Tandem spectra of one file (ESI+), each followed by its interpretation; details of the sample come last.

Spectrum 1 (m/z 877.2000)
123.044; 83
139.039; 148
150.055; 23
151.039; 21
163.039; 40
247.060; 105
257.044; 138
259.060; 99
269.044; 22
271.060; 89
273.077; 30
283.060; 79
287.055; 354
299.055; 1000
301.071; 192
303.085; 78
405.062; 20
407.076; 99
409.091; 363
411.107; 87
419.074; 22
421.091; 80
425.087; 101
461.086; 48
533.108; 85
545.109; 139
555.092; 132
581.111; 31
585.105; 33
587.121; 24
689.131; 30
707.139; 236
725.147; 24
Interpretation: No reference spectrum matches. No formula scored well. By mass alone: 139.039 C7H7O3+, 123.044 C7H7O2+. Retention 1.9 min.

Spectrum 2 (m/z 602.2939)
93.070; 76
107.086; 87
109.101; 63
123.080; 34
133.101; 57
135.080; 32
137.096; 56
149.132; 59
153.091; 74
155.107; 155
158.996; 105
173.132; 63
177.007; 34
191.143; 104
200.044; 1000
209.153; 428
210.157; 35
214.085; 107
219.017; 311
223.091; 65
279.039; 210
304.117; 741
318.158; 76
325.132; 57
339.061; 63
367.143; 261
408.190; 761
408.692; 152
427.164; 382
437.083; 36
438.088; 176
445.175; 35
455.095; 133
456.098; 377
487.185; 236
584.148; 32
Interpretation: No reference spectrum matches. No formula scored well. By mass alone: 173.132 C13H17+, 149.132 C11H17+, 137.096 C9H13O+, 133.101 C10H13+, 109.101 C8H13+, 107.086 C8H11+, 93.070 C7H9+. Retention 4.3 min.

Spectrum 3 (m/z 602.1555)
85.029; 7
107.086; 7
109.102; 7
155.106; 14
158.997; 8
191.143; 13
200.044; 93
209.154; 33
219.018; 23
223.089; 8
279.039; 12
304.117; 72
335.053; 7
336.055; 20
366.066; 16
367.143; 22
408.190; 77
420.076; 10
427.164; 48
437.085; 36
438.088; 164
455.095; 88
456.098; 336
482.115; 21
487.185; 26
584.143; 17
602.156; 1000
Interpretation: The ion is C27H30NaO14+. The selected precursor is its M+1 isotope peak. Retention 4.3 min.

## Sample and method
Source: Parryella filifolia
Acquired on: Orbitrap Fusion
Setting: botanical garden, adult live plants
Study: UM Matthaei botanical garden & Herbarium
Keywords: Plant peptides
